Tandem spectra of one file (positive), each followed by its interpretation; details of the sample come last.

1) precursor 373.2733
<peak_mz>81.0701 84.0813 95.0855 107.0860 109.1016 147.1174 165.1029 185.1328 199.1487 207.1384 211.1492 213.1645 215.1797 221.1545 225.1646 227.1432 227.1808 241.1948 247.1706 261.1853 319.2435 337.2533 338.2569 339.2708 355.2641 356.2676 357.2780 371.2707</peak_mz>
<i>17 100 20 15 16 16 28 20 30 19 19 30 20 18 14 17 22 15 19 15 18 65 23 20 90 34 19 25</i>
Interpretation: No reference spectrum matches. Formula: undetermined. Mass differences fit H2O to 355.2641, 2 H2O to 337.2533, 3 H2O to 319.2435. Low-mass fragments fit 165.1029 C9H13N2O+, 147.1174 C11H15+, 109.1016 C8H13+, 107.0860 C8H11+, 95.0855 C7H11+, 84.0813 C5H10N+, 81.0701 C6H9+. Commonly read as 84.0813 (lysine or pipecolate immonium), though other structures fit. RT 19.5 min.

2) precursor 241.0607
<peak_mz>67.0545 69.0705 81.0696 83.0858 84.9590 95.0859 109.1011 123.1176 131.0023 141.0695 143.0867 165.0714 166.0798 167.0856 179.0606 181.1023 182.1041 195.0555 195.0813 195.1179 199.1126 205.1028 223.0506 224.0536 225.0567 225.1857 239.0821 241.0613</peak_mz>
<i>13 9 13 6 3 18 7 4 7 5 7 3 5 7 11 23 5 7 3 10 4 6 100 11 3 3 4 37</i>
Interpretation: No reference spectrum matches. Ranked ion formulas (unconfirmed): C13H9N2O3+ (40% of fragment height). The first would be C13H8N2O3 as [M+H]+. Under C13H9N2O3+: fragment formulas: 223.0506 C13H7N2O2+, 195.0555 C12H7N2O+, 179.0606 C12H7N2+, 141.0695 C11H9+. Mass differences fit H2O to 223.0506. RT 19.5 min.

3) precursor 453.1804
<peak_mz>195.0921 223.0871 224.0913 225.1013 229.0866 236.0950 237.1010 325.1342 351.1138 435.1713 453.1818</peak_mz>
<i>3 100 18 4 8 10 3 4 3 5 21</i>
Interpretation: Ion formula probably C28H25N2O4+. RT 19.6 min.
Peak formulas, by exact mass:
- 453.1818: C28H25N2O4+ (precursor)
- 435.1713: C28H23N2O3+ loss of H2O
- 236.0950: C15H12N2O+•
- 229.0866: C14H13O3+
- 223.0871: C14H11N2O+

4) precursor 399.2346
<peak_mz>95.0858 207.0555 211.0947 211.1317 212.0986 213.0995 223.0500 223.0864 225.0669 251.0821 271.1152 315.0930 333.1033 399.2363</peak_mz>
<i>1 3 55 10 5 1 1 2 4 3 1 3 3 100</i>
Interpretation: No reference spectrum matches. Formula: undetermined. RT 19.6 min.

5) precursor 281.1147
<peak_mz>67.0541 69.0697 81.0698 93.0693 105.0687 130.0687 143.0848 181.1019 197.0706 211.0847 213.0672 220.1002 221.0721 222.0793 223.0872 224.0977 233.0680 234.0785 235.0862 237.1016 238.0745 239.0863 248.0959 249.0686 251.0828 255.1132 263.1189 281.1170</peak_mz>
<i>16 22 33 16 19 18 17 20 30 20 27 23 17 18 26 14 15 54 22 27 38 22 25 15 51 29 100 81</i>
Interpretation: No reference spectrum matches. Formula: undetermined. Low-mass fragments fit 81.0698 C6H9+, 69.0697 C5H9+, 67.0541 C5H7+. RT 19.7 min.

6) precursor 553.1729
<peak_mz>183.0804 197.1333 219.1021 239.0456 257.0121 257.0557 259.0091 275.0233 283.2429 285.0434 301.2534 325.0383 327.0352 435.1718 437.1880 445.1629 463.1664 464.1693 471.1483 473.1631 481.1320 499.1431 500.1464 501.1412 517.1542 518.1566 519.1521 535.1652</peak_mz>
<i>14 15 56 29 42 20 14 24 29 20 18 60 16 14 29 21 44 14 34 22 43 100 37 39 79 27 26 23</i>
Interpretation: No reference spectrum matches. Formula: undetermined. Mass differences fit H2O to 535.1652, 2 H2O to 517.1542, 3 H2O to 499.1431. RT 20.0 min.

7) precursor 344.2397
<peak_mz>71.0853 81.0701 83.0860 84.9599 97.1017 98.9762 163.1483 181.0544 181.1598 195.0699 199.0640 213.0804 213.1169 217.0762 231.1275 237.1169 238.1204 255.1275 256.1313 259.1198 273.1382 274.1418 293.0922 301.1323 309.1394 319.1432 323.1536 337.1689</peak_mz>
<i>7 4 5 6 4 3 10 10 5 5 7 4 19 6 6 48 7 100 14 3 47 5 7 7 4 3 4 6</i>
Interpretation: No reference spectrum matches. Formula: undetermined. Low-mass fragments fit 163.1483 C12H19+, 71.0853 C5H11+. RT 20.0 min.

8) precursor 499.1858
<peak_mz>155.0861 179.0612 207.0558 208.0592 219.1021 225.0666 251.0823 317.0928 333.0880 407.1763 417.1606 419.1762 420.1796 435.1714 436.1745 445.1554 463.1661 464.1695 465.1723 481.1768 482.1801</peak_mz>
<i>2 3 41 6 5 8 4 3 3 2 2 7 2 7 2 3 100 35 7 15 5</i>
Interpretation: Ion C29H27N2O6+, likely [M+H]+ of C29H26N2O6; structure open. RT 20.1 min.
Peak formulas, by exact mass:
- 481.1768: C29H25N2O5+ loss of H2O
- 463.1661: C29H23N2O4+ loss of 2 H2O
- 435.1714: C28H23N2O3+ loss of CH2O2 + H2O
- 419.1762: C28H23N2O2+ loss of CH4O4
- 225.0666: C13H9N2O2+
- 219.1021: C13H15O3+
- 207.0558: C13H7N2O+

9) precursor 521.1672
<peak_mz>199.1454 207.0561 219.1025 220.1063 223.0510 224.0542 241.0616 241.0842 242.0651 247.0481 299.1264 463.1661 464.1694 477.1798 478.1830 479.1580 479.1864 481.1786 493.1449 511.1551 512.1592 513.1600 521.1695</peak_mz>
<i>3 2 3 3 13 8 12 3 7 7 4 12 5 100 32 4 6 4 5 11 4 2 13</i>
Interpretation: Ion C29H26N2NaO6+, likely [M+Na]+ of C29H26N2O6; structure open. Another ion of the same compound would help confirm this. RT 20.1 min.
Peak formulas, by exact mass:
- 521.1695: C29H26N2NaO6+ (precursor)
- 481.1786: C29H25N2O5+ loss of HNaO
- 479.1580: C27H24N2NaO5+ loss of C2H2O
- 477.1798: C28H26N2NaO4+ loss of CO2
- 463.1661: C29H23N2O4+ loss of H3NaO2
- 247.0481: C13H8N2NaO2+
- 241.0616: C13H9N2O3+
- 224.0542: C8H11NNaO5+
- 223.0510: C13H7N2O2+

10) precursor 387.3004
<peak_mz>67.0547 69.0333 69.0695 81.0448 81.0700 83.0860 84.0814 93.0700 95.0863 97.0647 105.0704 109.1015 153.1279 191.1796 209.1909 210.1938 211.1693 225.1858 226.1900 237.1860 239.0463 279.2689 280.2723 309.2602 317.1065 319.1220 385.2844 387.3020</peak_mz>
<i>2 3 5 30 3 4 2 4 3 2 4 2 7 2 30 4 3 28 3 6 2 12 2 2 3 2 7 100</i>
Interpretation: Ion formula probably C24H39N2O2+. RT 20.2 min.
Peak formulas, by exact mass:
- 387.3020: C24H39N2O2+ (precursor)
- 279.2689: C19H35O+
- 237.1860: C15H25O2+
- 225.1858: C14H25O2+
- 211.1693: C13H23O2+
- 209.1909: C14H25O+
- 191.1796: C14H23+
- 153.1279: C10H17O+
- 109.1015: C8H13+
- 105.0704: C8H9+
- 97.0647: C6H9O+
- 95.0863: C7H11+
- 93.0700: C7H9+
- 84.0814: C5H10N+
- 83.0860: C6H11+
- 81.0700: C6H9+
- 81.0448: C4H5N2+
- 69.0695: C5H9+
- 69.0333: C4H5O+
- 67.0547: C5H7+
Possible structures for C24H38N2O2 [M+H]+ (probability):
- 7% hookerianamide H, CC(C1CCC2C3CCC4C(=O)C(NC=O)=CCC4(C)C3CCC21C)N(C)C
- 3% CCC1CCC2C(CCC3(C)C(C(=O)Cn4cccn4)CCC23)C1CCCO
- 90% none of these

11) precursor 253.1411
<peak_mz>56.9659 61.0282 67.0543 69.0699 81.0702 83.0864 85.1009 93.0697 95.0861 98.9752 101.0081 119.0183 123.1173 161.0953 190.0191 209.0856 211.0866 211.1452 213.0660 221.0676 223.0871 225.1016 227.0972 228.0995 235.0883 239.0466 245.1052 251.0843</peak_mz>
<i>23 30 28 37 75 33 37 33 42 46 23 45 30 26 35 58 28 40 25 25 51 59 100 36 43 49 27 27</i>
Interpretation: Ion formula probably C12H22NaO4+. The call may need more than this one scan. Much of the strong signal is not assigned to this ion. RT 20.3 min.

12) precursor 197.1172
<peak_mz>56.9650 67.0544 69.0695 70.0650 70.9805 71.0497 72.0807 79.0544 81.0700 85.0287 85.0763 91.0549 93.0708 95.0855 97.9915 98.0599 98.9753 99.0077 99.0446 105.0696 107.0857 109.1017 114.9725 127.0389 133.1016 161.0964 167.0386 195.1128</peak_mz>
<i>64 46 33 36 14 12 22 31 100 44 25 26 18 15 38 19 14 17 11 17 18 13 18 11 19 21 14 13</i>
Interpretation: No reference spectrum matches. Formula: undetermined. Mass differences fit 2 H2O to 161.0964, CH2O2 + H2O to 133.1016. Low-mass fragments fit 133.1016 C10H13+, 109.1017 C8H13+, 107.0857 C8H11+, 105.0696 C8H9+, 99.0446 C5H7O2+, 99.0077 C4H3O3+, 95.0855 C7H11+, 91.0549 C7H7+, 85.0287 C4H5O2+, 81.0700 C6H9+, 79.0544 C6H7+, 72.0807 C4H10N+, 71.0497 C4H7O+, 69.0695 C5H9+, 67.0544 C5H7+. Commonly read as 91.0549 (benzyl or tropylium), though other structures fit. RT 20.5 min.

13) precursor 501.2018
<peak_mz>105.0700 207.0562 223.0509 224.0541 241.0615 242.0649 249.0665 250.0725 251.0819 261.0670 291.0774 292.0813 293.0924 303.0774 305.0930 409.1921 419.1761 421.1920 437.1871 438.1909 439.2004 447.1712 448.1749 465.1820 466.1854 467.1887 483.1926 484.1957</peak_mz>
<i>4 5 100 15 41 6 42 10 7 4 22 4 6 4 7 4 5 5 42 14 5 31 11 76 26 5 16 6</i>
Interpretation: Ion C29H29N2O6+, likely [M+H]+ of C29H28N2O6; structure open. RT 20.6 min.
Peak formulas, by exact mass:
- 483.1926: C29H27N2O5+ loss of H2O
- 465.1820: C29H25N2O4+ loss of 2 H2O
- 447.1712: C29H23N2O3+ loss of 3 H2O
- 437.1871: C28H25N2O3+ loss of CH2O2 + H2O
- 421.1920: C28H25N2O2+ loss of CH4O4
- 419.1761: C28H23N2O2+ loss of CH6O4
- 305.0930: C18H13N2O3+
- 293.0924: C17H13N2O3+
- 291.0774: C17H11N2O3+
- 261.0670: C16H9N2O2+
- 251.0819: C15H11N2O2+
- 249.0665: C15H9N2O2+
- 241.0615: C13H9N2O3+
- 223.0509: C13H7N2O2+
- 207.0562: C13H7N2O+

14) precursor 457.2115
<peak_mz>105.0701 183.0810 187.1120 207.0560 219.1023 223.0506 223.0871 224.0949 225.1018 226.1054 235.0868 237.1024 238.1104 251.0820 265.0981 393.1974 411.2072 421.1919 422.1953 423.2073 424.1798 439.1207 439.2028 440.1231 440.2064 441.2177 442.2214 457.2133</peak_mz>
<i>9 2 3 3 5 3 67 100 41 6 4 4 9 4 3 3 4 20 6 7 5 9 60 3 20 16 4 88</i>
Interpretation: Ion formula probably C28H29N2O4+. RT 20.6 min.
Peak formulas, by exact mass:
- 457.2133: C28H29N2O4+ (precursor)
- 439.2028: C28H27N2O3+ loss of H2O
- 421.1919: C28H25N2O2+ loss of 2 H2O
- 411.2072: C27H27N2O2+ loss of CH2O2
- 235.0868: C15H11N2O+
- 225.1018: C14H13N2O+
- 224.0949: C14H12N2O+•
- 223.0871: C14H11N2O+
- 219.1023: C13H15O3+
- 105.0701: C8H9+

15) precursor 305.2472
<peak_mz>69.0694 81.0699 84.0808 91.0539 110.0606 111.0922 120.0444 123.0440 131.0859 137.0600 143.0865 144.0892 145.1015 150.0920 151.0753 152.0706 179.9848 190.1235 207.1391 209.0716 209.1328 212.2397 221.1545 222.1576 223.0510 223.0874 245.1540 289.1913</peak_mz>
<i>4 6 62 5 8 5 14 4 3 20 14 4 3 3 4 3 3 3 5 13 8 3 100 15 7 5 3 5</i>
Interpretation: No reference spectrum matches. Formula: undetermined. Low-mass fragments fit 91.0539 C7H7+, 84.0808 C5H10N+, 81.0699 C6H9+. Commonly read as 84.0808 (lysine or pipecolate immonium), though other structures fit. RT 20.6 min.

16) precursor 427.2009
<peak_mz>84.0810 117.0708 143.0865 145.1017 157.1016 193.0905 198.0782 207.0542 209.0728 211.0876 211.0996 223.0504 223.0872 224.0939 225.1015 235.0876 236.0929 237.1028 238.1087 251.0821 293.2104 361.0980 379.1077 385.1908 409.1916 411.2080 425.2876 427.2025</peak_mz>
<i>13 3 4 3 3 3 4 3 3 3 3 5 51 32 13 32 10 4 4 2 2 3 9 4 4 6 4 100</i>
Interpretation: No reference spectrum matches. Ranked ion formulas (unconfirmed): C19H31N4O5S+ (85% of fragment height). Low-mass fragments fit 157.1016 C12H13+, 145.1017 C11H13+, 143.0865 C11H11+, 117.0708 C9H9+, 84.0810 C5H10N+. Commonly read as 84.0810 (lysine or pipecolate immonium), though other structures fit. RT 20.7 min.

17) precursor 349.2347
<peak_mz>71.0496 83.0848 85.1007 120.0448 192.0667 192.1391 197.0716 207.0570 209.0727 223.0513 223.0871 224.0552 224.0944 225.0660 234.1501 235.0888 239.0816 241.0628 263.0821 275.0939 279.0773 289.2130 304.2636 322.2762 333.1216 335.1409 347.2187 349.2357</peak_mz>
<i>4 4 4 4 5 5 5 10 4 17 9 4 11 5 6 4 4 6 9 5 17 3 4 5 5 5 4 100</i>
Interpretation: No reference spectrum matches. Formula: undetermined. Low-mass fragments fit 71.0496 C4H7O+. RT 20.7 min.

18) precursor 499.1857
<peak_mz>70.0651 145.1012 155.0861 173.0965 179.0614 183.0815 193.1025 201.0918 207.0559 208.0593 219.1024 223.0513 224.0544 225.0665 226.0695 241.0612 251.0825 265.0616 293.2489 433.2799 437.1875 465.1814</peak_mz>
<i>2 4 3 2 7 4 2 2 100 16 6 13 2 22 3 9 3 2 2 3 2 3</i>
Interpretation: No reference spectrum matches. Ranked ion formulas (unconfirmed): C21H31N4O8S+ (94% of fragment height). RT 20.8 min.

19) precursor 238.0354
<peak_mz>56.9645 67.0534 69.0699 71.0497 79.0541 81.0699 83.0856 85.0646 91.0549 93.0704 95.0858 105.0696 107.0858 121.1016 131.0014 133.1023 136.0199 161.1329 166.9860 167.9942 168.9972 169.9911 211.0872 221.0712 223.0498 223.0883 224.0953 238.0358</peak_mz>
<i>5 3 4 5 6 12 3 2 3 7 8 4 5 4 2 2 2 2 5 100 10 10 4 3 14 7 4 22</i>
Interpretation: Ion formula probably C11H12NOS2+. RT 20.9 min.
Peak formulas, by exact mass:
- 238.0358: C11H12NOS2+ (precursor)
- 167.9942: C7H6NS2+ loss of C4H6O
- 107.0858: C8H11+
- 93.0704: C7H9+
- 81.0699: C6H9+
- 79.0541: C6H7+
- 71.0497: C4H7O+

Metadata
Organism: Pseudomonas aurantiaca
Instrument: maXis
Preparation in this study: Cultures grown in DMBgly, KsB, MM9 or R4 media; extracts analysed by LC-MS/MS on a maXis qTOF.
Sample: medium: KsB; strain: PB-St2
Dataset: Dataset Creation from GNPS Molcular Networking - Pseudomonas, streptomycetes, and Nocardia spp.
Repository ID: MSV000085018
